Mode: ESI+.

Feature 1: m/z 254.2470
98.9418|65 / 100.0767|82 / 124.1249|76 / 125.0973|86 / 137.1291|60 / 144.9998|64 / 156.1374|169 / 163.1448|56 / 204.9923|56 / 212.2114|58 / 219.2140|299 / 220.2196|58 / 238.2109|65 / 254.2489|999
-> Best ion formula, uncertain: C16H32NO+. Retention time: 5.5 min.

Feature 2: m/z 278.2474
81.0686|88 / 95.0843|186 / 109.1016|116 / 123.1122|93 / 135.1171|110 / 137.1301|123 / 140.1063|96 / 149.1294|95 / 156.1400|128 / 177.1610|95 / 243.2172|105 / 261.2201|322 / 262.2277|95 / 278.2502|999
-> Precursor loses NH3 to 261.2201. No formula scored well. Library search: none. Retention time: 5.3 min.

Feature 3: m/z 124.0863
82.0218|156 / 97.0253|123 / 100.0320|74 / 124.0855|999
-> Best ion formula, uncertain: C6H10N3+. This scan alone may not settle the call. Retention time: 5.5 min.

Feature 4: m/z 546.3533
104.1057|111 (C5H14NO+) / 146.9807|263 (C2H5NaO4P+) / 191.0929|41 / 238.1838|41 / 240.1053|43 / 341.3047|201 (C21H41O3+) / 342.3060|119 / 346.6677|56 / 396.4215|49 / 462.0438|45 / 487.2761|174 (C23H45NaO7P+ (C3H9N lost)) / 543.3019|50 / 543.8604|57 / 546.3522|999 (C26H54NNaO7P+ (precursor))
-> A weak lead: LPC 18:0 or its isomer PC O-18:0, C26H54NO7P, [M+Na]+. Estimated probability 0.56. Retention time: 5.2 min.

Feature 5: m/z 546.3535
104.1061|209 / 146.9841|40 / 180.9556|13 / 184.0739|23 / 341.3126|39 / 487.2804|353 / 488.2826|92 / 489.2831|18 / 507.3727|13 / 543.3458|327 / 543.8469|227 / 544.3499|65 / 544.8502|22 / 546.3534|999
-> Probably LPC 18:0, C26H54NO7P, as [M+Na]+. Retention time: 5.5 min.

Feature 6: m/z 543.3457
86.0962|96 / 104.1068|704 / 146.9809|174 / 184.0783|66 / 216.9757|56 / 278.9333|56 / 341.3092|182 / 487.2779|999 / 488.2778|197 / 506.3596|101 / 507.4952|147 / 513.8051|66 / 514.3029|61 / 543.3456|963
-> No formula scored well. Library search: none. Retention time: 5.5 min.

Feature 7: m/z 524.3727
86.0926|21 / 125.0000|58 (C2H6O4P+) / 184.0723|999 (C5H15NO4P+) / 185.0759|45 / 522.3132|32 / 522.3586|20 / 524.3705|514 (C26H55NO7P+ (precursor))
-> Ion formula C26H55NO7P+; adduct and structure open. This scan alone may not settle the call. Estimated probability 0.97. Retention time: 5.2 min.

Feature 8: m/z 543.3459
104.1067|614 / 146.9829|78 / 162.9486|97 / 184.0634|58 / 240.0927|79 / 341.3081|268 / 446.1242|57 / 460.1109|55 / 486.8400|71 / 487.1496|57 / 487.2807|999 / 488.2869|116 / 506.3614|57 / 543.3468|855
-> Precursor loses C4H8 to 487.2807. No formula scored well. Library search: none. Retention time: 5.5 min.

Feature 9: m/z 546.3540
104.1068|33 (C5H14NO+) / 123.0527|33 / 146.9821|356 (C2H5NaO4P+) / 164.9927|57 (C2H7NaO5P+) / 341.3011|135 (C21H41O3+) / 467.6821|36 / 469.4585|38 / 487.2779|157 (C23H45NaO7P+ (C3H9N lost)) / 488.2805|85 / 526.9772|33 / 543.3508|75 / 543.7025|35 / 543.8494|51 / 546.3553|999 (C26H54NNaO7P+ (precursor))
-> Probably LPC 18:0 or its isomer PC O-18:0, C26H54NO7P, as [M+Na]+. Another ion of the same compound would help confirm this. Estimated probability 0.88. Retention time: 5.2 min.

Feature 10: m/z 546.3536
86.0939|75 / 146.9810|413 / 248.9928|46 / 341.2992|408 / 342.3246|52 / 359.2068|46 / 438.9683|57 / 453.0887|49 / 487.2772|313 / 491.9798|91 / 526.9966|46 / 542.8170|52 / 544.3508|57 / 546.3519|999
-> Ion formula C26H54NNaO7P+; adduct and structure open. This scan alone may not settle the call. Retention time: 5.3 min.

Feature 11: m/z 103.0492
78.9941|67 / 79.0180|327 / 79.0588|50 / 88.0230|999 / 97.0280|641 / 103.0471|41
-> Best ion formula, uncertain: C3H7N2O2+. This scan alone may not settle the call. Much of the strong signal is not assigned to this ion. Retention time: 5.1 min.

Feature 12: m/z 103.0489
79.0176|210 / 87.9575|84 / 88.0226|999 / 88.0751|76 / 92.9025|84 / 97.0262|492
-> No formula scored well. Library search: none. Retention time: 5.3 min.

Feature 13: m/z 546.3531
99.0078|37 (C4H3O3+) / 104.1066|75 (C5H14NO+) / 146.9809|342 (C2H5NaO4P+) / 239.0150|39 / 301.9679|39 / 341.3092|417 / 342.3035|67 / 487.2788|135 (C23H45NaO7P+ (C3H9N lost)) / 488.2775|67 / 488.3428|37 (C24H52NNaO5P+ (C2H2O2 lost)) / 507.1952|40 / 543.3418|97 / 543.8517|52 / 546.3542|999 (C26H54NNaO7P+ (precursor))
-> A weak lead: LPC 18:0 or its isomer PC O-18:0, C26H54NO7P, [M+Na]+. Estimated probability 0.56. Retention time: 5.2 min.

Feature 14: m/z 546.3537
86.0958|62 (C5H12N+) / 104.1062|351 (C5H14NO+) / 146.9826|80 / 184.0730|47 / 240.1001|31 / 341.3069|95 / 487.2799|650 (C23H45NaO7P+ (C3H9N lost)) / 488.2834|158 / 489.2794|28 / 506.3626|32 (C26H53NO6P+ (HNaO lost)) / 543.3458|383 / 543.8462|203 / 544.3472|114 / 546.3530|999 (C26H54NNaO7P+ (precursor))
-> Probably LPC 18:0, C26H54NO7P, as [M+Na]+. Estimated probability 0.86. Retention time: 5.4 min.

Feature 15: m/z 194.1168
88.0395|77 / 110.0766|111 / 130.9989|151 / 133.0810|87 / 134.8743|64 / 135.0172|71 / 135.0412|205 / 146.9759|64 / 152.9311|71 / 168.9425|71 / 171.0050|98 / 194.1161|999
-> Best ion formula, uncertain: C11H16NO2+. This scan alone may not settle the call. Retention time: 5.5 min.

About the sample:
Sample origin: Mus musculus
Instrument: maXis
Title: CalTech murine model autism study
Accession: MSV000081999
